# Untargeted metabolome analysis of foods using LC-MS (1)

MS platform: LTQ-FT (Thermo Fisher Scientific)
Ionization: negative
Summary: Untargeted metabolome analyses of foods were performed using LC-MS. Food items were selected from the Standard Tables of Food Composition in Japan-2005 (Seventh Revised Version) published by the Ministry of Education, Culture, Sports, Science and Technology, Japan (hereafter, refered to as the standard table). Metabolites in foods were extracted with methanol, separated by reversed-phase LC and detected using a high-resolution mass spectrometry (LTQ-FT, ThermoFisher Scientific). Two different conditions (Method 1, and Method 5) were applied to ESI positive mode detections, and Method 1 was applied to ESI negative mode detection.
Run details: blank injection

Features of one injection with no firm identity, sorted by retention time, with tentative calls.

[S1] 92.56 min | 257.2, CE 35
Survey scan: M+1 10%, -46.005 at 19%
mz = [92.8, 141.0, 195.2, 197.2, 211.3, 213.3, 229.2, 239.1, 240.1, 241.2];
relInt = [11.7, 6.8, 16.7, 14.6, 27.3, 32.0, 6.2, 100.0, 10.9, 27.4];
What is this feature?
Tentative composition C15H29O3-. The call may need more than this one scan.

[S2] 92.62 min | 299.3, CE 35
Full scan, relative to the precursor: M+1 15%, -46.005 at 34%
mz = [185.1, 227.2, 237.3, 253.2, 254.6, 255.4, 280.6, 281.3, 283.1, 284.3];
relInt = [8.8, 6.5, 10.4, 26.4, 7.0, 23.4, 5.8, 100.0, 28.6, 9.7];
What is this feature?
Tentative composition C18H35O3-. The call may need more than this one scan.

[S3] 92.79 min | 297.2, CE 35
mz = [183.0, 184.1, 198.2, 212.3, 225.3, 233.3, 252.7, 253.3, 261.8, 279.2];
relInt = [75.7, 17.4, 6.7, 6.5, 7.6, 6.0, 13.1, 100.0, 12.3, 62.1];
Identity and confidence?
Tentative composition C16H25O3S-. The call may need more than this one scan. The spectrum may be mixed.

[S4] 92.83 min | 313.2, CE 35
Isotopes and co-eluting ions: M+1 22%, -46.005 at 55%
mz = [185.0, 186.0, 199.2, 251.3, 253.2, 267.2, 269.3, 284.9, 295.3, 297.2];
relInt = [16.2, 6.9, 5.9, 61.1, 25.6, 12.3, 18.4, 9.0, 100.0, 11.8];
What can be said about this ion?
Tentative composition C18H33O4-. The call may need more than this one scan.

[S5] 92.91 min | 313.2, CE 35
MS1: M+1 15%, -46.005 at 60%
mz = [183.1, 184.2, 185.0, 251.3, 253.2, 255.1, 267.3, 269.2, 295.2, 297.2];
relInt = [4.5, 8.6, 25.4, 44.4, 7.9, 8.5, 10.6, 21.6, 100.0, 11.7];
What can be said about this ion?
Tentative composition C18H33O4-. The call may need more than this one scan.

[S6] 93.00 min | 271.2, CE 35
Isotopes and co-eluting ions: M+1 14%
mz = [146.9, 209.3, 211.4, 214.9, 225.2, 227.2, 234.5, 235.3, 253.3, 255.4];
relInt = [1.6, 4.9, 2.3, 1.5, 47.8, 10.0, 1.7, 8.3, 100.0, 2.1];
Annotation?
Tentative composition C16H31O3-. The call may need more than this one scan.

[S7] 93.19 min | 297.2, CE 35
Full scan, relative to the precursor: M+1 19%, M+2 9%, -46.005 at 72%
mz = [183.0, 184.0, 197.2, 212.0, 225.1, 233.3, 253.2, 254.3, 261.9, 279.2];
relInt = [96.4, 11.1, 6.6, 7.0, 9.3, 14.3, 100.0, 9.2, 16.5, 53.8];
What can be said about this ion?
Tentative composition C18H33O3-. The call may need more than this one scan.

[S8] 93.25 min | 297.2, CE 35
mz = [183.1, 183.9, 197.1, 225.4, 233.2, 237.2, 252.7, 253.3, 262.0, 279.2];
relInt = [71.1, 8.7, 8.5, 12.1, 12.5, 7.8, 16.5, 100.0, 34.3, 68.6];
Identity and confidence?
Tentative composition C16H25O3S-. The call may need more than this one scan. The spectrum may be mixed.

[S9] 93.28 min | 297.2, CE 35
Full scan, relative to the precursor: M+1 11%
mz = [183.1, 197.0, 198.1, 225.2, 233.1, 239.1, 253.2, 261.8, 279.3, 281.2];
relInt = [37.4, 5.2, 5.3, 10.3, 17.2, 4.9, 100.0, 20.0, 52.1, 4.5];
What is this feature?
Tentative composition C16H25O3S-. The call may need more than this one scan.

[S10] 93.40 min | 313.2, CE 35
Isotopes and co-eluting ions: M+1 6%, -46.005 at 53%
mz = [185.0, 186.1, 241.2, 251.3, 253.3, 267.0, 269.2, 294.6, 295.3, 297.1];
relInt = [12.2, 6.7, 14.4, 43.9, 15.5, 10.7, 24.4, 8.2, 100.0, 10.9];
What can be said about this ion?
Tentative composition C18H33O4-. The call may need more than this one scan.

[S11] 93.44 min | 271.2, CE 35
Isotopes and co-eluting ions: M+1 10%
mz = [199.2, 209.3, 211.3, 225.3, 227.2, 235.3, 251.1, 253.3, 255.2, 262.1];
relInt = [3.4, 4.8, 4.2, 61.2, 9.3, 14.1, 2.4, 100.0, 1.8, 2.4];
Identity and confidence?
Tentative composition C16H31O3-. The call may need more than this one scan.

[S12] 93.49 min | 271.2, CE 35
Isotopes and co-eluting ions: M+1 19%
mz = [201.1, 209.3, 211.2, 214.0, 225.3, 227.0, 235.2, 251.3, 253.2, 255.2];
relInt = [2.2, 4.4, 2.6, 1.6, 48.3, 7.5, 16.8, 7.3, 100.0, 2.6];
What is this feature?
Tentative composition C16H31O3-. The call may need more than this one scan.

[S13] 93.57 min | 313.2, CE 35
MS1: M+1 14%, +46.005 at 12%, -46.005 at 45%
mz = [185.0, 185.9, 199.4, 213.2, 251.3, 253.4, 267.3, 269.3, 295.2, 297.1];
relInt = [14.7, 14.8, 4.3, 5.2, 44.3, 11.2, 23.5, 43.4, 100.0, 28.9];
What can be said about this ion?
Tentative composition C18H33O4-. The call may need more than this one scan.

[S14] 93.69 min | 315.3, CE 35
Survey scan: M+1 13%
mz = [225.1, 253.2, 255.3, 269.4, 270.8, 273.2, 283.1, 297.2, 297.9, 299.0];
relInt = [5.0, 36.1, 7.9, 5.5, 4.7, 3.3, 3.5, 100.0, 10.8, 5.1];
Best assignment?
Likely formula C18H36O4 ([M-H]-, ion C18H35O4-). The call may need more than this one scan.
Candidates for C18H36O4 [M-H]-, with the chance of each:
  9,10-Dihydroxystearic acid, CCCCCCCCC(O)C(O)CCCCCCCC(=O)O (28%)
  9,18-dihydroxyoctadecanoic acid, O=C(O)CCCCCCCC(O)CCCCCCCCCO (9%)
  8,10-dihydroxyoctadecanoic acid, CCCCCCCCC(O)CC(O)CCCCCCC(=O)O (3%)
  CC(O)C(O)CCCCCCCCCCCCCCC(=O)O (in silico) (3%)
  not listed (57%)

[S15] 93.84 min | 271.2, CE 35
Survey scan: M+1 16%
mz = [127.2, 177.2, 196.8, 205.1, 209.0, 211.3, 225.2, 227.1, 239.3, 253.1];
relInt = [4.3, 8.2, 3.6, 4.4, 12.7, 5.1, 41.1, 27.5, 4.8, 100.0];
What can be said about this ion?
Tentative composition C16H31O3-. The call may need more than this one scan.

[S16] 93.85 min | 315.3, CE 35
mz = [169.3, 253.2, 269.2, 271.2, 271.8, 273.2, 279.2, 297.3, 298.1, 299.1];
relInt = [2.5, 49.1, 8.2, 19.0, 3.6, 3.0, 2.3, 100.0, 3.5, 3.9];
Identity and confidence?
Tentative composition C18H35O4-. The call may need more than this one scan.

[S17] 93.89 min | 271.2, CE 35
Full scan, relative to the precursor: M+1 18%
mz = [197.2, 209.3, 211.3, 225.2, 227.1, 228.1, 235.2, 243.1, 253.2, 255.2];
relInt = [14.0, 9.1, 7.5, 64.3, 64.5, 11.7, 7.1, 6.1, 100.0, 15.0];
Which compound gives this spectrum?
Tentative composition C16H31O3-. The call may need more than this one scan.

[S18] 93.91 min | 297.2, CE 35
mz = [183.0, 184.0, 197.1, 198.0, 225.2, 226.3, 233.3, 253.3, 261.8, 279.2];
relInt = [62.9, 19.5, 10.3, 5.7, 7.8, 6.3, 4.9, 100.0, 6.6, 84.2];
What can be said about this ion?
Tentative composition C16H25O3S-. The call may need more than this one scan. The spectrum may be mixed.

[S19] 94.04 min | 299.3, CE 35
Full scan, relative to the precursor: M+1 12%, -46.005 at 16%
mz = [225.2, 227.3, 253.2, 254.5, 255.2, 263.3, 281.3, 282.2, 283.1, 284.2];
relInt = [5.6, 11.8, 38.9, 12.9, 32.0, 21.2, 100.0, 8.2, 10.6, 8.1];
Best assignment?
Tentative composition C18H35O3-. The call may need more than this one scan.

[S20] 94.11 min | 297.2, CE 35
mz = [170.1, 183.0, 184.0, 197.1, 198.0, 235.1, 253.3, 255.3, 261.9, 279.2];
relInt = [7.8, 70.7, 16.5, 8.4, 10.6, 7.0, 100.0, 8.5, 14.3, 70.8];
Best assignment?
Tentative composition C18H33O3-. The call may need more than this one scan. The spectrum may be mixed.

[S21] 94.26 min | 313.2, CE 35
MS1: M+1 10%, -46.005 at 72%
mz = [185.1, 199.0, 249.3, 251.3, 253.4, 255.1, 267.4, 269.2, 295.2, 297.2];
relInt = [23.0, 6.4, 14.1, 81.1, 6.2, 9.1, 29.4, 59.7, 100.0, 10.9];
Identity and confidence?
Tentative composition C18H33O4-. The call may need more than this one scan.

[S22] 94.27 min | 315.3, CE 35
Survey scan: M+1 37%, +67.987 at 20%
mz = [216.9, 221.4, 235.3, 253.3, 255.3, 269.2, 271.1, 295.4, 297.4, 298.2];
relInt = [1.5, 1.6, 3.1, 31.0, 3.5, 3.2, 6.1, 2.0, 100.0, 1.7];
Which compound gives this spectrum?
Tentative composition C18H35O4-. The call may need more than this one scan.

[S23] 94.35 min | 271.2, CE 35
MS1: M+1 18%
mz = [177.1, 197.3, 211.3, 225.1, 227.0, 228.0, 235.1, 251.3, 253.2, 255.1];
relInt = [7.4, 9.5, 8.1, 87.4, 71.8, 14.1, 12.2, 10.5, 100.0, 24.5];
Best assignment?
Tentative composition C16H31O3-. The call may need more than this one scan.

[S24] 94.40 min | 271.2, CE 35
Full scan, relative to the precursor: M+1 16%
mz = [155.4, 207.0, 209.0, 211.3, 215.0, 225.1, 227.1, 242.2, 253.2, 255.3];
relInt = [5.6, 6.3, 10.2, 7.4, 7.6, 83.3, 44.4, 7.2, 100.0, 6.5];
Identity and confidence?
Tentative composition C16H31O3-. The call may need more than this one scan.

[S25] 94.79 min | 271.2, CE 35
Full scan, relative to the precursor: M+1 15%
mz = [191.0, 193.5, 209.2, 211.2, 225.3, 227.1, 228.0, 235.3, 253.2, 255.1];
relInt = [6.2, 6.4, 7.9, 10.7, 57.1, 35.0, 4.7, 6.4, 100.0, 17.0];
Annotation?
Tentative composition C16H31O3-. The call may need more than this one scan.

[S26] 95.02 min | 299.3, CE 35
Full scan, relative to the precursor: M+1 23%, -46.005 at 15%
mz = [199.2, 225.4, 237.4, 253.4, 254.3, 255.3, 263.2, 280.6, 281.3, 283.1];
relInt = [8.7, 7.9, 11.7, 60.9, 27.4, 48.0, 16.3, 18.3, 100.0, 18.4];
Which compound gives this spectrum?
Tentative composition C18H35O3-. The call may need more than this one scan.

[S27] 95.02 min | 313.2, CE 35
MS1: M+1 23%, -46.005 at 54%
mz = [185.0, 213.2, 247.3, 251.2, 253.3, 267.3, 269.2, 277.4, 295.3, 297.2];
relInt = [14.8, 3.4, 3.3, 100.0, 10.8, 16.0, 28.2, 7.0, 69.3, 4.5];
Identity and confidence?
Tentative composition C18H33O4-. The call may need more than this one scan.

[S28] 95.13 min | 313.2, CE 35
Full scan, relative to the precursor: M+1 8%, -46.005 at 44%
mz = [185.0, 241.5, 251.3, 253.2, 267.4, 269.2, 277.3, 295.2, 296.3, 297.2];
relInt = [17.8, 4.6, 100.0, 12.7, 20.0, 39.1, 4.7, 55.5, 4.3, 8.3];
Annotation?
Tentative composition C18H33O4-. The call may need more than this one scan.

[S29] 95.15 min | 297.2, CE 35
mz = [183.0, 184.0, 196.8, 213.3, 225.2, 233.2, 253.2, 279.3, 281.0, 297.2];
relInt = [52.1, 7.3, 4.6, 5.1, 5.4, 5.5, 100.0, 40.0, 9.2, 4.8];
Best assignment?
Tentative composition C16H25O3S-. The call may need more than this one scan. The spectrum may be mixed.

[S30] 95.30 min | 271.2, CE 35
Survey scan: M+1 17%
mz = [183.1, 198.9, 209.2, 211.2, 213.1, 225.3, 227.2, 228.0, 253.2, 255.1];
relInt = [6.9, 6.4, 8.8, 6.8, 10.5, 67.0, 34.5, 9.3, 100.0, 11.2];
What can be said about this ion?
Tentative composition C16H31O3-. The call may need more than this one scan.

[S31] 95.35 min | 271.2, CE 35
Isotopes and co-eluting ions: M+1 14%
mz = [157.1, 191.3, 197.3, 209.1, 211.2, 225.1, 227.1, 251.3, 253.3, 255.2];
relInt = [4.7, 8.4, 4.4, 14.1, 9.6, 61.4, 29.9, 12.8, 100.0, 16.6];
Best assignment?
Tentative composition C16H31O3-. The call may need more than this one scan.

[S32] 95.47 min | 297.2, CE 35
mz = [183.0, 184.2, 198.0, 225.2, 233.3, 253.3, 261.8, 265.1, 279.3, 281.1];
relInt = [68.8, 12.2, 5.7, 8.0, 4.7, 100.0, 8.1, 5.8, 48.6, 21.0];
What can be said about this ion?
Tentative composition C16H25O3S-. The call may need more than this one scan. The spectrum may be mixed.

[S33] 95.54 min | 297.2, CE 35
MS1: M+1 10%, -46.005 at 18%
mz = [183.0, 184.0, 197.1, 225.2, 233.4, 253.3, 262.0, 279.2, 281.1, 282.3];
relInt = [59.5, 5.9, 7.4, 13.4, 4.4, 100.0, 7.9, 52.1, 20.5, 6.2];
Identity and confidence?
Tentative composition C18H33O3-. The call may need more than this one scan.

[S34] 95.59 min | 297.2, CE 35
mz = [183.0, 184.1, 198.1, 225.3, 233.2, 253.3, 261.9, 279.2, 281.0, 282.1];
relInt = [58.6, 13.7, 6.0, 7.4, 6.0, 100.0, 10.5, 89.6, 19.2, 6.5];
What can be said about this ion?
Tentative composition C18H33O3-. The call may need more than this one scan. The spectrum may be mixed.
